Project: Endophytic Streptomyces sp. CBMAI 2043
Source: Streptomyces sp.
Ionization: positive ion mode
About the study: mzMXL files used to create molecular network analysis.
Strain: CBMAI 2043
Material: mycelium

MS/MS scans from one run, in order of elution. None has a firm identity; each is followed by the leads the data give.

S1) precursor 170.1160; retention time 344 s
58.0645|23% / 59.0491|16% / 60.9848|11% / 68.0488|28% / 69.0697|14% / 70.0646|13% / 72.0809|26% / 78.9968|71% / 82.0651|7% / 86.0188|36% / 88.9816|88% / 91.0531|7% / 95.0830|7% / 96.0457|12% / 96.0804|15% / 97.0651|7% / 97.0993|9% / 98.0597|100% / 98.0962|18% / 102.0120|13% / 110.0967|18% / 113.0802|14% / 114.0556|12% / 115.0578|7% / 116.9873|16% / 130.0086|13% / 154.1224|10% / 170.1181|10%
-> Likely formula C9H15NO2 ([M+H]+, ion C9H16NO2+).
Peak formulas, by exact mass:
  170.1181: precursor
  114.0556: C5H8NO2+ (loss of C4H8)
  110.0967: C7H12N+ (loss of C2H4O2)
  98.0962: C6H12N+ (loss of C3H4O2)
  98.0597: C5H8NO+ (loss of C4H8O)
  97.0651: C6H9O+ (loss of C3H7NO)
  96.0804: C6H10N+ (loss of C3H6O2)
  82.0651: C5H8N+ (loss of C4H8O2)
  72.0809: C4H10N+ (loss of C5H6O2)
  70.0646: C4H8N+ (loss of C5H8O2)
  69.0697: C5H9+ (loss of C4H7NO2)
  68.0488: C4H6N+ (loss of C5H10O2)
  59.0491: C3H7O+ (loss of C6H9NO)
  58.0645: C3H8N+ (loss of C6H8O2)

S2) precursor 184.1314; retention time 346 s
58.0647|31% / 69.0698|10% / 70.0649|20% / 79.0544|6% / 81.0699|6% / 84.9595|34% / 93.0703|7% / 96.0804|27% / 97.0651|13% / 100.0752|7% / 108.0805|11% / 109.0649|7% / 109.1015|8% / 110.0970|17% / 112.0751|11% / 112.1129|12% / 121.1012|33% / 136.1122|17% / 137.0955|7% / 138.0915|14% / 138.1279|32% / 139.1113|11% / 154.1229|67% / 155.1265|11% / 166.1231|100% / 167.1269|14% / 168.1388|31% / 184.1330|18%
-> Likely formula C10H17NO2 ([M+H]+, ion C10H18NO2+).
Peak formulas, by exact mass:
  184.1330: precursor
  166.1231: C10H16NO+ (loss of H2O)
  154.1229: C9H16NO+ (loss of CH2O)
  139.1113: C9H15O+ (loss of CH3NO)
  138.1279: C9H16N+ (loss of CH2O2)
  138.0915: C8H12NO+ (loss of C2H6O)
  137.0955: C9H13O+ (loss of CH5NO)
  136.1122: C9H14N+ (loss of CH4O2)
  121.1012: C9H13+ (loss of CH5NO2)
  112.1129: C7H14N+ (loss of C3H4O2)
  112.0751: C6H10NO+ (loss of C4H8O)
  110.0970: C7H12N+ (loss of C3H6O2)
  109.1015: C8H13+ (loss of C2H5NO2)
  109.0649: C7H9O+ (loss of C3H9NO)
  108.0805: C7H10N+ (loss of C3H8O2)
  100.0752: C5H10NO+ (loss of C5H8O)
  97.0651: C6H9O+ (loss of C4H9NO)
  96.0804: C6H10N+ (loss of C4H8O2)
  93.0703: C7H9+ (loss of C3H9NO2)
  81.0699: C6H9+ (loss of C4H9NO2)
  79.0544: C6H7+ (loss of C4H11NO2)
  70.0649: C4H8N+ (loss of C6H10O2)
  69.0698: C5H9+ (loss of C5H9NO2)
  58.0647: C3H8N+ (loss of C7H10O2)
Chance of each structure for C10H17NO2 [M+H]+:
  Methyprylon, CCC1(CC)C(=O)NCC(C)C1=O, p=0.16
  2-ethyl-2-(hydroxymethyl)-1-azabicyclo[2.2.2]octan-3-one, CCC1(CO)C(=O)C2CCN1CC2, p=0.04
  not listed, p=0.80

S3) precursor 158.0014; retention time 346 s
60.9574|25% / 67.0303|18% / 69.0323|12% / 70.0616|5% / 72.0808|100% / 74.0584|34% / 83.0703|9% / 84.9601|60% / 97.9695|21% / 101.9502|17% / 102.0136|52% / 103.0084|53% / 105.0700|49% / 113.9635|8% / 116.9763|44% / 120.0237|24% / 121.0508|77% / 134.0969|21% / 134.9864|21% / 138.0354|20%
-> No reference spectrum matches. No formula scored well.

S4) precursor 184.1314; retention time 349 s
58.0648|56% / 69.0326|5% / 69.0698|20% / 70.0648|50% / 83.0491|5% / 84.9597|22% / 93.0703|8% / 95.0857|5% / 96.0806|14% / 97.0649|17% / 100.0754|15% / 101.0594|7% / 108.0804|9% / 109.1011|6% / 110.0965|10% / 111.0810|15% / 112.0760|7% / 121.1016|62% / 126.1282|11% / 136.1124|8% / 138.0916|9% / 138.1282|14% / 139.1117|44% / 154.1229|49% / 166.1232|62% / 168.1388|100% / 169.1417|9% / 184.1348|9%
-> The ion is C10H18NO2+.
Peak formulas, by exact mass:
  184.1348: precursor
  166.1232: C10H16NO+ (loss of H2O)
  154.1229: C9H16NO+ (loss of CH2O)
  139.1117: C9H15O+ (loss of CH3NO)
  138.1282: C9H16N+ (loss of CH2O2)
  138.0916: C8H12NO+ (loss of C2H6O)
  136.1124: C9H14N+ (loss of CH4O2)
  126.1282: C8H16N+ (loss of C2H2O2)
  121.1016: C9H13+ (loss of CH5NO2)
  112.0760: C6H10NO+ (loss of C4H8O)
  111.0810: C7H11O+ (loss of C3H7NO)
  110.0965: C7H12N+ (loss of C3H6O2)
  109.1011: C8H13+ (loss of C2H5NO2)
  108.0804: C7H10N+ (loss of C3H8O2)
  101.0594: C5H9O2+ (loss of C5H9N)
  100.0754: C5H10NO+ (loss of C5H8O)
  97.0649: C6H9O+ (loss of C4H9NO)
  96.0806: C6H10N+ (loss of C4H8O2)
  95.0857: C7H11+ (loss of C3H7NO2)
  93.0703: C7H9+ (loss of C3H9NO2)
  83.0491: C5H7O+ (loss of C5H11NO)
  70.0648: C4H8N+ (loss of C6H10O2)
  69.0698: C5H9+ (loss of C5H9NO2)
  69.0326: C4H5O+ (loss of C6H13NO)
  58.0648: C3H8N+ (loss of C7H10O2)

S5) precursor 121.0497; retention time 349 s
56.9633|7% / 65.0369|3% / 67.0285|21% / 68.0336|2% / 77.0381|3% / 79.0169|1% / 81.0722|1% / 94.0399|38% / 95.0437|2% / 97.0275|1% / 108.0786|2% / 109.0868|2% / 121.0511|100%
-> Likely formula C5H4N4 ([M+H]+, ion C5H5N4+). A better scan would help confirm this.
Peak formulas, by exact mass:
  121.0511: precursor
  94.0399: C4H4N3+ (loss of HCN)
  67.0285: C3H3N2+ (loss of C2H2N2)
Chance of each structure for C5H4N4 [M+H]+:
  Purine, c1ncc2nc[nH]c2n1, p=0.32
  1H-pyrrolo[2,3-d]imidazol-5-imine, N=C1C=c2[nH]cnc2=N1, p=0.04
  not listed, p=0.64

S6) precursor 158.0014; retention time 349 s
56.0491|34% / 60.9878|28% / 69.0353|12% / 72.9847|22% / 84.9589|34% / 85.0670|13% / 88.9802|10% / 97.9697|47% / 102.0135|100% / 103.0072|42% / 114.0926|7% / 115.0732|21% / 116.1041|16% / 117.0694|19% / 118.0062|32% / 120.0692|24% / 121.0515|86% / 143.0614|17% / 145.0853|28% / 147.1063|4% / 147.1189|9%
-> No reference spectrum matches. No formula scored well.

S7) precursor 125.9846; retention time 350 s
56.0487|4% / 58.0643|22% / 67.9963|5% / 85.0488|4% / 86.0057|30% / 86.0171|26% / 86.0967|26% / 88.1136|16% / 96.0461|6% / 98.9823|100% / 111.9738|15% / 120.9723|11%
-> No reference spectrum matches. No formula scored well.

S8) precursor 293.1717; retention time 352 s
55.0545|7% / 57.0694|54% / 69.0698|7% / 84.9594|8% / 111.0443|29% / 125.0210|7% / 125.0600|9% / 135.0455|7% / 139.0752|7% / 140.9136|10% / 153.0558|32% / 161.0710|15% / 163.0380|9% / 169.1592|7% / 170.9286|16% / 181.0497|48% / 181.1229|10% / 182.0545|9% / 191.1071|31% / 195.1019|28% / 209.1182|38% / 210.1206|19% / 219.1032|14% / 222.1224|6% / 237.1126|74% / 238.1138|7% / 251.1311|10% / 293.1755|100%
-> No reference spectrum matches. Tentative formulas, best first: C17H25O4+, score 0.57. If right, neutral C17H24O4, [M+H]+. Under C17H25O4+: peaks explained: 237.1126 C13H17O4+, 209.1182 C12H17O3+, 195.1019 C11H15O3+, 191.1071 C12H15O2+, 181.1229 C11H17O2+, 181.0497 C9H9O4+, 169.1592 C11H21O+, 139.0752 C8H11O2+, 125.0600 C7H9O2+, 111.0443 C6H7O2+, 69.0698 C5H9+, 57.0694 C4H9+, 55.0545 C4H7+. Losses from the precursor: C4H8 to 237.1126.

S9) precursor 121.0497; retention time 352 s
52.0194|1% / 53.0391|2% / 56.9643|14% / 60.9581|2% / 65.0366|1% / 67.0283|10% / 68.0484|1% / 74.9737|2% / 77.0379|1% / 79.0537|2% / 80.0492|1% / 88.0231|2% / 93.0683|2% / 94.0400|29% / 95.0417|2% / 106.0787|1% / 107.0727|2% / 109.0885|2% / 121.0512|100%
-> Likely formula C5H4N4 ([M+H]+, ion C5H5N4+). A better scan would help confirm this.
Peak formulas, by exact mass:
  121.0512: precursor
  94.0400: C4H4N3+ (loss of HCN)
  67.0283: C3H3N2+ (loss of C2H2N2)
Chance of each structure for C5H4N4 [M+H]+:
  Purine, c1ncc2nc[nH]c2n1, p=0.32
  1H-pyrrolo[2,3-d]imidazol-5-imine, N=C1C=c2[nH]cnc2=N1, p=0.04
  not listed, p=0.64

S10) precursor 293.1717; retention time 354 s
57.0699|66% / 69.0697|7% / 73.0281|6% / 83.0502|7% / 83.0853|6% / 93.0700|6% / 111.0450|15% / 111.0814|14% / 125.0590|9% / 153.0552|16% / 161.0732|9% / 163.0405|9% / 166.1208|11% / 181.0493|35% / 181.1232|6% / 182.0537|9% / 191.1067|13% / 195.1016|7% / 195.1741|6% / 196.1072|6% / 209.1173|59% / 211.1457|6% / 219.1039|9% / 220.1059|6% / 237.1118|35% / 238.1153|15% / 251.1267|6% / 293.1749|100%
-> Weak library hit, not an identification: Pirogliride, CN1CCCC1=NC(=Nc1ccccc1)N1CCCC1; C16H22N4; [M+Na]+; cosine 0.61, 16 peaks. Tentative formulas, best first: C17H25O4+, score 0.46. Losses from the precursor: C4H8 to 237.1118. Small ions: 93.0700 C7H9+, 83.0853 C6H11+, 73.0281 C3H5O2+, 69.0697 C5H9+, 57.0699 C4H9+.

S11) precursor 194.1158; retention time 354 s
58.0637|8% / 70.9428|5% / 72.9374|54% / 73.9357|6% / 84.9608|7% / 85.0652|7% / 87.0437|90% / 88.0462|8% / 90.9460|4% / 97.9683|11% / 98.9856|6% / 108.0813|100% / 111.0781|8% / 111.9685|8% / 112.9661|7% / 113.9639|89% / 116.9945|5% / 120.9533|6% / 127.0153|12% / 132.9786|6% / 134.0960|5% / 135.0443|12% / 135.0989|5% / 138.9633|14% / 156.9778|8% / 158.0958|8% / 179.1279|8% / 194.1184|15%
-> Likely formula C11H15NO2 ([M+H]+, ion C11H16NO2+).
Peak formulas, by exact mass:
  194.1184: precursor
  158.0958: C11H12N+ (loss of 2 H2O)
  135.0443: C8H7O2+ (loss of C3H9N)
  134.0960: C9H12N+ (loss of C2H4O2)
  108.0813: C7H10N+ (loss of C4H6O2)
  87.0437: C4H7O2+ (loss of C7H9N)
  85.0652: C5H9O+ (loss of C6H7NO)

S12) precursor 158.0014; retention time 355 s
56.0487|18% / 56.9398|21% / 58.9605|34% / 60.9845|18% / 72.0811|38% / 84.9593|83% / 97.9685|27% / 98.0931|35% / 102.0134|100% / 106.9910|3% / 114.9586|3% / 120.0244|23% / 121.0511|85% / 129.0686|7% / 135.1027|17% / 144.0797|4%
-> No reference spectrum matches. No formula scored well.

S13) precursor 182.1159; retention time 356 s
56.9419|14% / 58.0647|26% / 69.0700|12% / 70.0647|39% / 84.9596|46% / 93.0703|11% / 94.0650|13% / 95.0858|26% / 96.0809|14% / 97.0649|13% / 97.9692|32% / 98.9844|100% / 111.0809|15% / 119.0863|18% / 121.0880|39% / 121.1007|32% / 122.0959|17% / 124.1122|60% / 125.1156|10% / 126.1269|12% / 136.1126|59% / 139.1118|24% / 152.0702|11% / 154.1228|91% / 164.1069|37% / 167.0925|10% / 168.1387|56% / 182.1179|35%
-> Likely formula C10H15NO2 ([M+H]+, ion C10H16NO2+).
Peak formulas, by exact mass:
  182.1179: precursor
  164.1069: C10H14NO+ (loss of H2O)
  154.1228: C9H16NO+ (loss of CO)
  152.0702: C8H10NO2+ (loss of C2H6)
  139.1118: C9H15O+ (loss of HNCO)
  136.1126: C9H14N+ (loss of CH2O2)
  126.1269: C8H16N+ (loss of C2O2)
  124.1122: C8H14N+ (loss of C2H2O2)
  122.0959: C8H12N+ (loss of C2H4O2)
  121.1007: C9H13+ (loss of CH3NO2)
  121.0880: C8H11N+•
  119.0863: C9H11+ (loss of CH5NO2)
  111.0809: C7H11O+ (loss of C3H5NO)
  97.0649: C6H9O+ (loss of C4H7NO)
  96.0809: C6H10N+ (loss of C4H6O2)
  95.0858: C7H11+ (loss of C3H5NO2)
  94.0650: C6H8N+ (loss of C4H8O2)
  93.0703: C7H9+ (loss of C3H7NO2)
  70.0647: C4H8N+ (loss of C6H8O2)
  69.0700: C5H9+ (loss of C5H7NO2)
  58.0647: C3H8N+ (loss of C7H8O2)

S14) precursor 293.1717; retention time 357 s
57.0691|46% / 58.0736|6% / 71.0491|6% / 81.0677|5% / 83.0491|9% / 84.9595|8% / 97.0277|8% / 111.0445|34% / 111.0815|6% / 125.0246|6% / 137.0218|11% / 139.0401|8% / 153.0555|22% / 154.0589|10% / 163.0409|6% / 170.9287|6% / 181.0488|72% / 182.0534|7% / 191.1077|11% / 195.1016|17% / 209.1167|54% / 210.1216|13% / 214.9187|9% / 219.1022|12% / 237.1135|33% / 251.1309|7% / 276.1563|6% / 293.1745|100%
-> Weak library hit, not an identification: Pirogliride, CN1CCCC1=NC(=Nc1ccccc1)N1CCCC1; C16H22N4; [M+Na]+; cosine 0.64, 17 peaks. Tentative formulas, best first: C17H25O4+, score 0.57. If right, neutral C17H24O4, [M+H]+. Under C17H25O4+: peaks explained: 237.1135 C13H17O4+, 219.1022 C13H15O3+, 209.1167 C12H17O3+, 195.1016 C11H15O3+, 191.1077 C12H15O2+, 181.0488 C9H9O4+, 153.0555 C8H9O3+, 111.0445 C6H7O2+, 97.0277 C5H5O2+, 83.0491 C5H7O+, 71.0491 C4H7O+, 57.0691 C4H9+.

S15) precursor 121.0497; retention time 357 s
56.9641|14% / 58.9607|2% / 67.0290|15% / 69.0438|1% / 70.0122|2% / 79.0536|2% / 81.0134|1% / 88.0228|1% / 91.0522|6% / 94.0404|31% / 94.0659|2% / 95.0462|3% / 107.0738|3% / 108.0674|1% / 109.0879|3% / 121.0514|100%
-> [M+H]+ of C5H4N4, probably Purine, c1ncc2nc[nH]c2n1. A better scan would help confirm this.
Peak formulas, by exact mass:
  121.0514: precursor
  94.0404: C4H4N3+ (loss of HCN)
  67.0290: C3H3N2+ (loss of C2H2N2)
Chance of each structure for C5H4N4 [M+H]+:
  Purine, c1ncc2nc[nH]c2n1, p=0.80
  not listed, p=0.20

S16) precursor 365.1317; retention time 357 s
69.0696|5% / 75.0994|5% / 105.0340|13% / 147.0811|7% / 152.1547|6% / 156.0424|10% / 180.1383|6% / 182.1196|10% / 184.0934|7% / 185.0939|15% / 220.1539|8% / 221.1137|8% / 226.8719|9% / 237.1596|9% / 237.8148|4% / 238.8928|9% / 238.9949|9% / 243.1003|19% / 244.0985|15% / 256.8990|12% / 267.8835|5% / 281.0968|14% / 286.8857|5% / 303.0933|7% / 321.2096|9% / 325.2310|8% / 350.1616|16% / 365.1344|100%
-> Tentative composition C20H22NaO5+. A better scan would help confirm this.

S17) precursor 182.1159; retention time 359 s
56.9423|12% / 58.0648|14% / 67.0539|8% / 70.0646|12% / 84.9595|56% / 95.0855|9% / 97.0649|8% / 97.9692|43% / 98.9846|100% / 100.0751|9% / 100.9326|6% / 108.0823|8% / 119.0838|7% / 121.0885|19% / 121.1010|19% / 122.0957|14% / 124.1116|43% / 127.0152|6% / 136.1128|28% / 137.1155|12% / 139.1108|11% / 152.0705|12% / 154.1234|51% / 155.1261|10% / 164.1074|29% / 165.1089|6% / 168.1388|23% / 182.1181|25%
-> Likely formula C10H15NO2 ([M+H]+, ion C10H16NO2+).

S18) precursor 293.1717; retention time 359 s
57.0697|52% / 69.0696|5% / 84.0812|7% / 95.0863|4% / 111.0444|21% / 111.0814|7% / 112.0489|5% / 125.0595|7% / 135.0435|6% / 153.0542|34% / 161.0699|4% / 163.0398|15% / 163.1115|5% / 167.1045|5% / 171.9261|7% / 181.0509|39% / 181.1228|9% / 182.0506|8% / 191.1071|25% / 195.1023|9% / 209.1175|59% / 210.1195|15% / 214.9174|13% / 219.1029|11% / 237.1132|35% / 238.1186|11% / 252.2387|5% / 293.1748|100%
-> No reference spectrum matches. No formula scored well. Small ions: 111.0444 C6H7O2+, 95.0863 C7H11+, 84.0812 C5H10N+, 69.0696 C5H9+, 57.0697 C4H9+.

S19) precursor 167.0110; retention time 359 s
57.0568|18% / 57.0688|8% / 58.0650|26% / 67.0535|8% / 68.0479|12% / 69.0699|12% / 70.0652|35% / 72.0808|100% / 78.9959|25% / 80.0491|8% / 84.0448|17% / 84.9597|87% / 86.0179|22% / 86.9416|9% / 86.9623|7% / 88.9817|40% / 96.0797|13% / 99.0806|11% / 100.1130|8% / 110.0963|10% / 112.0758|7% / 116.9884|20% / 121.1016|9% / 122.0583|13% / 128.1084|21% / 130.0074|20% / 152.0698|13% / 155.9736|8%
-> Likely inorganic or metal-containing ion. A better scan would help confirm this.
